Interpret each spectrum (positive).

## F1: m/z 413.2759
344.1697=67;343.1639=132;285.1242=59;272.1758=60
230.1567=128;229.1549=999 = C11H21N2O3+;227.1698=59;199.1825=90
187.1457=67;185.1283=106 = C9H17N2O2+;175.1203=77;159.0930=168 = C10H11N2+
157.1338=222 = C8H17N2O+;143.1149=71;136.0756=145 = C8H10NO+;124.0775=104
120.0801=155 = C8H10N+;86.0978=385
Call: Likely formula C20H36N4O5 ([M+H]+, ion C20H37N4O5+). This scan alone may not settle the call. tR 245 s.

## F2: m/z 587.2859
454.3009=114;426.3080=224;342.2207=237;341.2179=999
296.1962=82;229.1384=66;228.1347=463 = C10H18N3O3+;227.1757=636 = C12H23N2O2+
201.1409=108;200.1846=96;200.1392=734 = C9H18N3O2+;199.1801=679 = C11H23N2O+
183.1137=150 = C9H15N2O2+;166.0874=65 = C9H12NO2+;155.1170=82;120.0804=67 = C8H10N+
87.0571=80;86.0981=326
Call: Likely formula C33H38N4O6 ([M+H]+, ion C33H39N4O6+). This scan alone may not settle the call. tR 270 s.
Structure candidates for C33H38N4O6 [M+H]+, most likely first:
  C=CC1=C(C)C(Cc2[nH]c(C=C3N=C(CC4NC(=O)C(C)=C4C=C)C(C)=C3CCC(=O)O)c(CCC(=O)O)c2C)NC1=O (in silico) 0.10
  none of these 0.90

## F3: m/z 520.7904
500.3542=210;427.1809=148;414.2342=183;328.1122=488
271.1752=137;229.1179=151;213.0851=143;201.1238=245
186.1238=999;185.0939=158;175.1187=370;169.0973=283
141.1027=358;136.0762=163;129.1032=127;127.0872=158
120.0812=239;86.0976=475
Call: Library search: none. Formula: undetermined. Low-mass fragments fit 169.0973 C8H13N2O2+, 141.1027 C7H13N2O+, 136.0762 C8H10NO+, 127.0872 C6H11N2O+, 120.0812 C8H10N+. tR 240 s.

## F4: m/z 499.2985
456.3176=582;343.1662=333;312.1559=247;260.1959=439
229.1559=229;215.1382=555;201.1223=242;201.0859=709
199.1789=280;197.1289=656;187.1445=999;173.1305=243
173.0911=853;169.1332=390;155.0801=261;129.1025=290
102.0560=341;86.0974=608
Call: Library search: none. Formula: undetermined. Low-mass fragments fit 129.1025 C6H13N2O+. tR 247 s.

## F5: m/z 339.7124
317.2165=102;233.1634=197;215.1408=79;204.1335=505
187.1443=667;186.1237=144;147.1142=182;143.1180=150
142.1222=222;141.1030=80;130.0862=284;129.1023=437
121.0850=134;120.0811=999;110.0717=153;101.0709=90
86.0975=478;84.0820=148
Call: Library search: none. Formula: undetermined. Low-mass fragments fit 130.0862 C6H12NO2+, 129.1023 C6H13N2O+, 120.0811 C8H10N+, 110.0717 C5H8N3+, 101.0709 C4H9N2O+. tR 238 s.

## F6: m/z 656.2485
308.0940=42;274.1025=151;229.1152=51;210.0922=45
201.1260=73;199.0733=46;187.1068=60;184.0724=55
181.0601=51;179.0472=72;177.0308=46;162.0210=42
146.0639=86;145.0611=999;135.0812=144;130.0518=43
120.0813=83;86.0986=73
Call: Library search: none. Formula: undetermined. Low-mass fragments fit 145.0611 C5H9N2O3+, 135.0812 C9H11O+, 120.0813 C8H10N+. tR 283 s.

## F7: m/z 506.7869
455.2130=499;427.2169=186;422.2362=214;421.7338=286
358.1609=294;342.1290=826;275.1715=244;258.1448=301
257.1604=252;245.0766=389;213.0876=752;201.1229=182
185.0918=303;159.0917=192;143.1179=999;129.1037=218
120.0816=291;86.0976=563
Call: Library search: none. Formula: undetermined. Low-mass fragments fit 159.0917 C10H11N2+, 143.1179 C7H15N2O+, 120.0816 C8H10N+. tR 237 s.

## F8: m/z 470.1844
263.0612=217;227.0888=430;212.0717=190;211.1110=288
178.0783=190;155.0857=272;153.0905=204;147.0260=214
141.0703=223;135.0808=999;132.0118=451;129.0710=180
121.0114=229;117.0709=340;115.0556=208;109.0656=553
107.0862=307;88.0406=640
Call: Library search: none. Formula: undetermined. Low-mass fragments fit 155.0857 C12H11+, 141.0703 C11H9+, 135.0808 C9H11O+, 109.0656 C7H9O+, 107.0862 C8H11+. tR 284 s.

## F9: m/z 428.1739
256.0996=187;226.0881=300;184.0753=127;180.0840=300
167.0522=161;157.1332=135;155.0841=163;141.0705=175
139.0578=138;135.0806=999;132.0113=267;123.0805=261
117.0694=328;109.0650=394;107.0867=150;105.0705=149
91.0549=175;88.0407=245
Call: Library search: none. Formula: undetermined. Low-mass fragments fit 141.0705 C11H9+, 135.0806 C9H11O+, 123.0805 C8H11O+, 109.0650 C7H9O+, 105.0705 C8H9+, 91.0549 C7H7+. tR 259 s.

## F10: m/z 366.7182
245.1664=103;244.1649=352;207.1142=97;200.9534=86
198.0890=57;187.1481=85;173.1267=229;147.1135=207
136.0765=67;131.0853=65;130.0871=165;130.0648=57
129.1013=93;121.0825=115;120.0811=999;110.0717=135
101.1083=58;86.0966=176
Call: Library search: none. Formula: undetermined. Low-mass fragments fit 147.1135 C6H15N2O2+, 136.0765 C8H10NO+, 131.0853 C10H11+, 120.0811 C8H10N+, 110.0717 C5H8N3+, 86.0966 C5H12N+. tR 246 s.

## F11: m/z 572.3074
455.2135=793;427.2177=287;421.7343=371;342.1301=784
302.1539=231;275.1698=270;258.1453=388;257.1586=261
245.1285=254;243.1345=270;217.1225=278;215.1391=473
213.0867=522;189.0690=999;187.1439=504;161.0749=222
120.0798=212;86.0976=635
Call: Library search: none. Formula: undetermined. tR 246 s.

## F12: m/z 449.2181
390.1440=100;362.1501=70 = C21H20N3O3+ loss of C4H9NO;301.0967=96;299.1168=76
262.0891=159;261.0864=999;233.0916=183;232.0799=117
231.0762=787 = C12H11N2O3+;188.0717=111 = C11H10NO2+;187.0862=88 = C11H11N2O+;185.0718=85 = C11H9N2O+
170.0599=372 = C11H8NO+;160.0759=431 = C10H10NO+;158.0598=145 = C10H8NO+;146.0600=116 = C9H8NO+
131.0689=99;130.0654=929 = C9H8N+
Call: Ion formula probably C25H29N4O4+. tR 248 s.
Structure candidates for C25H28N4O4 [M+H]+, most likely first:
  C[N+](C)(C)C(Cc1c[nH]c2c(O)cccc12)C(=O)NC(Cc1c[nH]c2ccccc12)C(=O)[O-] 0.17
  C[N+](C)(C)C(Cc1c[nH]c2c(O)cccc12)C(=O)NC(Cc1cc2ccccc2[nH]1)C(=O)[O-] 0.06
  none of these 0.77

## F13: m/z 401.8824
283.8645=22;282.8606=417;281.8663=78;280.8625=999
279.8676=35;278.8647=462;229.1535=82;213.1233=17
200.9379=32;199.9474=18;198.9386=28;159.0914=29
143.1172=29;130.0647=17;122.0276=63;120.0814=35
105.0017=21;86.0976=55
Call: Reads as inorganic or metal-containing ion. tR 242 s.

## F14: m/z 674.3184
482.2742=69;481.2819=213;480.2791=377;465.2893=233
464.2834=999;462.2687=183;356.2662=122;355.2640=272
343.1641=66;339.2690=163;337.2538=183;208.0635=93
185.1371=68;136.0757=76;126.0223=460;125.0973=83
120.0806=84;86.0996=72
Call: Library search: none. Formula: undetermined. Low-mass fragments fit 136.0757 C8H10NO+, 120.0806 C8H10N+. tR 284 s.

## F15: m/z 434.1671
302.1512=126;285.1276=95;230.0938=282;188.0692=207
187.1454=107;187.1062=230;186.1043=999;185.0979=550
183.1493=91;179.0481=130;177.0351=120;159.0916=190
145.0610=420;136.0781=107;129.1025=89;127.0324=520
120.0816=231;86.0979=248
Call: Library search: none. Formula: undetermined. Low-mass fragments fit 159.0916 C10H11N2+, 145.0610 C5H9N2O3+, 129.1025 C6H13N2O+. tR 249 s.

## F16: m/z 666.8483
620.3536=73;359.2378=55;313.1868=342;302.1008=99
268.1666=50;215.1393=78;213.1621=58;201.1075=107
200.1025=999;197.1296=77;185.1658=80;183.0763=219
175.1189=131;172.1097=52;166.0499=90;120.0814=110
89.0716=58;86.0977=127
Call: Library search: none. Formula: undetermined. Low-mass fragments fit 166.0499 C8H8NO3+, 120.0814 C8H10N+, 89.0716 C3H9N2O+. tR 252 s.

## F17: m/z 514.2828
496.2711=110;479.2645=105;478.2601=264;462.2662=170
461.2572=135;460.2514=316 = C26H38NO4S+ loss of 3 H2O;399.3228=208;353.2464=390
337.2518=163;336.2388=223;335.2371=999 = C24H31O+;317.2264=238 = C24H29+
253.1586=132 = C18H21O+;227.1435=201 = C16H19O+;209.1314=139;208.0623=169
199.1470=125;126.0218=371 = C2H8NO3S+
Call: Tentatively 7-oxo-taurodeoxycholate, CC(CCC(=O)NCCS(=O)(=O)O)C1CCC2C3C(=O)CC4CC(O)CCC4(C)C3CC(O)C12C (C26H43NO7S, [M+H]+). Class: Steroids and steroid derivatives. tR 290 s.
Structure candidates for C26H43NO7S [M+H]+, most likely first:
  7-oxo-taurodeoxycholate, CC(CCC(=O)NCCS(=O)(=O)O)C1CCC2C3C(=O)CC4CC(O)CCC4(C)C3CC(O)C12C 0.68
  none of these 0.32

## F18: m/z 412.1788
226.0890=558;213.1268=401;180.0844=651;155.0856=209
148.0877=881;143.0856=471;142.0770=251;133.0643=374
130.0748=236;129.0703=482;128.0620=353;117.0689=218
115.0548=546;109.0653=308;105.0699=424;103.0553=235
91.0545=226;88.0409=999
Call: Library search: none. Formula: undetermined. Low-mass fragments fit 155.0856 C12H11+, 148.0877 C8H10N3+, 143.0856 C11H11+, 129.0703 C10H9+, 115.0548 C9H7+, 109.0653 C7H9O+, 105.0699 C8H9+, 91.0545 C7H7+. tR 283 s.

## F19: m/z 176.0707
146.0594=11;131.0688=111;130.0653=999 = C9H8N+ indolylmethyl (quinolinium);128.0501=45 = C9H6N+ loss of CH4O2
117.0593=18;104.0545=28;103.0555=134
Call: [M+H]+ of C10H9NO2, probably Indole-3-acetic acid, O=C(O)Cc1c[nH]c2ccccc12. Class: Indoles and derivatives. tR 270 s.
Structure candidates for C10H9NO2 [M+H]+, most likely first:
  Indole-3-acetic acid, O=C(O)Cc1c[nH]c2ccccc12 0.71
  none of these 0.29

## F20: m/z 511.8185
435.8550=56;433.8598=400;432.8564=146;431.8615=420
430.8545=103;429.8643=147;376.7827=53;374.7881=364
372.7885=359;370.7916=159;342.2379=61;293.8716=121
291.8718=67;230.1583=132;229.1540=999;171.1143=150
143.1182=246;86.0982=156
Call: Reads as inorganic or metal-containing ion. tR 269 s.

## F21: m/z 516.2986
463.2689=291;462.2673=999 = C26H40NO4S+ loss of 3 H2O;435.8578=320;433.8600=763
432.8529=223;376.7859=267;374.7865=812;338.2564=220
337.2528=783 = C24H33O+;319.2422=455 = C24H31+;293.8703=193;227.1427=397 = C16H19O+
213.1630=215;209.1322=228 = C16H17+;208.0637=254 = C7H14NO4S+;199.1478=191 = C15H19+
159.1168=237 = C12H15+;126.0221=571 = C2H8NO3S+
Call: Likely formula C26H45NO7S ([M+H]+, ion C26H46NO7S+). Class: Steroids and steroid derivatives. tR 266 s.
Structure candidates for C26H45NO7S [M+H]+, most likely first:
  taurohyocholic acid, CC(CCC(=O)NCCS(=O)(=O)O)C1CCC2C3C(O)C(O)C4CC(O)CCC4(C)C3CCC12C 0.06
  CC(CCC(=O)NCCS(=O)(=O)O)C1CCC2C3(O)CCC4CC(O)CCC4(C)C3CC(O)C12C 0.05
  none of these 0.89

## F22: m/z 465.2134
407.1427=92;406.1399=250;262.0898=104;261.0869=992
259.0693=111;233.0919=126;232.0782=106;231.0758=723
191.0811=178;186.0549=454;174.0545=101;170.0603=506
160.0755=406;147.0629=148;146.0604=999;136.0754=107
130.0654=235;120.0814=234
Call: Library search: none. Formula: undetermined. Losses from the precursor: C3H9N to 406.1399. Low-mass fragments fit 130.0654 C9H8N+, 120.0814 C8H10N+. tR 235 s.

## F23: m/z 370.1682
180.0857=434;158.0272=357 = C6H8NO2S+;148.0882=809 = C10H12O+•;143.0853=546 = C11H11+
142.0772=308 = C11H10+•;137.0969=540 = C9H13O+;133.0654=999 = C9H9O+;129.0698=583 = C10H9+
128.0619=475 = C10H8+•;123.0804=637 = C8H11O+;121.0648=523 = C8H9O+;119.0853=334 = C9H11+
117.0706=471 = C9H9+;115.0551=311 = C9H7+;105.0703=755 = C8H9+;95.0863=294 = C7H11+
91.0554=456 = C7H7+;79.0552=381 = C6H7+
Call: Ion formula probably C18H28NO5S+. tR 260 s.

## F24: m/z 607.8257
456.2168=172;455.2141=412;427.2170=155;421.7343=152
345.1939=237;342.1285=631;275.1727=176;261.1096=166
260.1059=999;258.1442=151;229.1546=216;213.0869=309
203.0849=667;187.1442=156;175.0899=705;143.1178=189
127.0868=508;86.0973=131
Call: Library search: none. Formula: undetermined. Low-mass fragments fit 143.1178 C7H15N2O+, 127.0868 C6H11N2O+. tR 248 s.

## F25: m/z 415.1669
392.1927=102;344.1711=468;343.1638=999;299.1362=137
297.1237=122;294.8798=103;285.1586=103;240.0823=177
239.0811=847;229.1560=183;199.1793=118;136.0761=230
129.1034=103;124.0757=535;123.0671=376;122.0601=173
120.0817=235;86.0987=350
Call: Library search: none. Formula: undetermined. Low-mass fragments fit 136.0761 C8H10NO+, 124.0757 C7H10NO+, 123.0671 C5H7N4+, 122.0601 C7H8NO+. tR 239 s.

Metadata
Sample origin: Kyphosus cinerascens
Acquired on: maXis
Preparation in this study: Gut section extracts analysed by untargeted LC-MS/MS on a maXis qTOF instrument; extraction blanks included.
This injection: setting: wild-caught; treatment: wild diet; material: gut (foregut or midgut)
Project: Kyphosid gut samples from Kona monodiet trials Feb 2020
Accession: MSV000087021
